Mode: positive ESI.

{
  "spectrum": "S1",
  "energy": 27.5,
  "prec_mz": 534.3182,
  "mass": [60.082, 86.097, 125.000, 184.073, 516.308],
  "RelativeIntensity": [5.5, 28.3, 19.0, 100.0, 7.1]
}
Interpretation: Probably PC 18:2, C26H48NO8P, as [M+H]+. Confidence 0.72.
Peaks:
  60.082 C3H10N+
  86.097 C5H12N+
  125.000 C2H6O4P+
  184.073 C5H15NO4P+
  516.308 C26H47NO7P+ (H2O lost)

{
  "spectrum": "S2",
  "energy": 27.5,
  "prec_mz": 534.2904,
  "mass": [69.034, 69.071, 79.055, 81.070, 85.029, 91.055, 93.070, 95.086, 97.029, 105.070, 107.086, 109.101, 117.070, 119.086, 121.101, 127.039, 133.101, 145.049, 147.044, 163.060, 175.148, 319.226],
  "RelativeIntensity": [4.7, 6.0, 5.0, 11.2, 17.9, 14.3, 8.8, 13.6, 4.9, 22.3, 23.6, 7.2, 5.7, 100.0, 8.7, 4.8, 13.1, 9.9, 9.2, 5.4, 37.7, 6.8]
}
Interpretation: Candidate ion formulas, none certain: C25H44NO11+, score 0.89. If right, neutral C25H40O11, [M+NH4]+. Under C25H44NO11+: peaks explained: 319.226 C20H31O3+, 175.148 C13H19+, 163.060 C6H11O5+, 147.044 C9H7O2+, 145.049 C6H9O4+, 133.101 C10H13+, 127.039 C6H7O3+, 121.101 C9H13+, 119.086 C9H11+, 117.070 C9H9+, 109.101 C8H13+, 107.086 C8H11+, 105.070 C8H9+, 97.029 C5H5O2+, 95.086 C7H11+, 93.070 C7H9+, 91.055 C7H7+, 85.029 C4H5O2+, 81.070 C6H9+, 79.055 C6H7+, 69.071 C5H9+, 69.034 C4H5O+.

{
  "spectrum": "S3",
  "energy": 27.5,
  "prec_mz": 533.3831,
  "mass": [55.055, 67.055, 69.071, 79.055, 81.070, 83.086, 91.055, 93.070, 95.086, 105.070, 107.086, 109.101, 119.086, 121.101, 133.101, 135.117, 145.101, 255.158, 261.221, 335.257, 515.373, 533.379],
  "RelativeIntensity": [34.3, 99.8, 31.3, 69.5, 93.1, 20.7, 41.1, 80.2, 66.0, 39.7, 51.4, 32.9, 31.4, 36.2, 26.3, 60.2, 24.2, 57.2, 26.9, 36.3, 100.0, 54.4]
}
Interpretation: Mass differences fit H2O to 515.373. By mass alone: 145.101 C11H13+, 135.117 C10H15+, 133.101 C10H13+, 121.101 C9H13+, 119.086 C9H11+, 109.101 C8H13+, 107.086 C8H11+, 105.070 C8H9+, 95.086 C7H11+, 93.070 C7H9+, 91.055 C7H7+, 83.086 C6H11+, 81.070 C6H9+, 79.055 C6H7+, 69.071 C5H9+.

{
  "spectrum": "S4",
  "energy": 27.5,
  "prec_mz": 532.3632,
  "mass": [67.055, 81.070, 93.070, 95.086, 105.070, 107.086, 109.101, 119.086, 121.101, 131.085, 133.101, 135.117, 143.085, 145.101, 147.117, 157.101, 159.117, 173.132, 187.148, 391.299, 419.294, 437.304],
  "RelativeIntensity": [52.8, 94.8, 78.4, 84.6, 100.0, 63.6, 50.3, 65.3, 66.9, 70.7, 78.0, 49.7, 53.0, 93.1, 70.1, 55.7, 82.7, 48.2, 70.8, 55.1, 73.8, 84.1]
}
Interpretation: Best ion formula, uncertain: C31H50NO6+. Confidence 0.83.
Peaks:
  67.055 C5H7+
  81.070 C6H9+
  93.070 C7H9+
  95.086 C7H11+
  105.070 C8H9+
  107.086 C8H11+
  109.101 C8H13+
  119.086 C9H11+
  121.101 C9H13+
  131.085 C10H11+
  133.101 C10H13+
  135.117 C10H15+
  143.085 C11H11+
  145.101 C11H13+
  147.117 C11H15+
  157.101 C12H13+
  159.117 C12H15+
  173.132 C13H17+
  187.148 C14H19+
  391.299 C28H39O+ (C3H11NO5 lost)
  419.294 C29H39O2+ (C2H11NO4 lost)
  437.304 C29H41O3+ (C2H9NO3 lost)

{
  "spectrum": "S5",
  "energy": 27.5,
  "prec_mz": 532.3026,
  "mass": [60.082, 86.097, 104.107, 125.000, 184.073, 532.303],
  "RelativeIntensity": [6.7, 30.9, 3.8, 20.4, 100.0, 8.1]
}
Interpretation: Tentatively the lipid PC 18:3 (C26H46NO8P, [M+H]+). Confidence 0.51.
Peaks:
  60.082 C3H10N+
  86.097 C5H12N+
  125.000 C2H6O4P+
  184.073 C5H15NO4P+
  532.303 precursor

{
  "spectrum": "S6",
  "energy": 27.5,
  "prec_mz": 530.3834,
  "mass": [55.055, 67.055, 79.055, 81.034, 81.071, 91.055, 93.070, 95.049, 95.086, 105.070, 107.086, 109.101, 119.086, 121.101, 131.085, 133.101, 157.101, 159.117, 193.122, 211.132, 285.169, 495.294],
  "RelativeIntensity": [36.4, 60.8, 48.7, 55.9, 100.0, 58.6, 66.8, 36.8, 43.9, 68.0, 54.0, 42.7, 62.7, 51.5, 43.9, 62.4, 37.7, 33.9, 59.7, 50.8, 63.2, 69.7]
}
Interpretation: Best ion formula, uncertain: C32H52NO5+. Confidence 0.89.
Peaks:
  55.055 C4H7+
  67.055 C5H7+
  79.055 C6H7+
  81.034 C5H5O+
  81.071 C6H9+
  91.055 C7H7+
  93.070 C7H9+
  95.049 C6H7O+
  95.086 C7H11+
  105.070 C8H9+
  107.086 C8H11+
  109.101 C8H13+
  119.086 C9H11+
  121.101 C9H13+
  131.085 C10H11+
  133.101 C10H13+
  157.101 C12H13+
  159.117 C12H15+
  193.122 C12H17O2+
  211.132 C12H19O3+
  285.169 C15H25O5+

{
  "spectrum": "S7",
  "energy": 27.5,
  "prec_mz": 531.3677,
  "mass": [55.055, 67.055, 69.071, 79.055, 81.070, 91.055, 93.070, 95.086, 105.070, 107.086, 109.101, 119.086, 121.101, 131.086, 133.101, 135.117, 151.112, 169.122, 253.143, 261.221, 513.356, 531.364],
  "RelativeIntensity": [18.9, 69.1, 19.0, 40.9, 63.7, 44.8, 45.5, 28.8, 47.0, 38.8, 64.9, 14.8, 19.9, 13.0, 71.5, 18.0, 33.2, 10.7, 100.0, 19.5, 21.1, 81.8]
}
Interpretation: By mass alone: 169.122 C10H17O2+, 151.112 C10H15O+, 135.117 C10H15+, 133.101 C10H13+, 131.086 C10H11+, 121.101 C9H13+, 119.086 C9H11+, 109.101 C8H13+, 107.086 C8H11+, 105.070 C8H9+, 95.086 C7H11+, 93.070 C7H9+, 91.055 C7H7+, 81.070 C6H9+, 79.055 C6H7+, 69.071 C5H9+.

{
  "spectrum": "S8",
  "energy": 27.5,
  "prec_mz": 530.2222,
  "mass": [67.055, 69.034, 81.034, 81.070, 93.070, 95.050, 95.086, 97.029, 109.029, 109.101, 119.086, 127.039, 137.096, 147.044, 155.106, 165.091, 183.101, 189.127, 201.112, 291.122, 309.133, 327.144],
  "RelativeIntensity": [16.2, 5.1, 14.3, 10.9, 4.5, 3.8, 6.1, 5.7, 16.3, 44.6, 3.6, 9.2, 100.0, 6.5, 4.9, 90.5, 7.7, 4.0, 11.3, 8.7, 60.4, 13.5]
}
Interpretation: Best ion formula, uncertain: C24H36NO12+. Confidence 0.51.
Peaks:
  67.055 C5H7+
  69.034 C4H5O+
  81.034 C5H5O+
  81.070 C6H9+
  93.070 C7H9+
  95.086 C7H11+
  97.029 C5H5O2+
  109.029 C6H5O2+
  109.101 C8H13+
  127.039 C6H7O3+
  137.096 C9H13O+
  147.044 C9H7O2+
  155.106 C9H15O2+
  165.091 C10H13O2+
  183.101 C10H15O3+
  189.127 C13H17O+
  201.112 C10H17O4+
  291.122 C16H19O5+
  309.133 C16H21O6+
  327.144 C16H23O7+
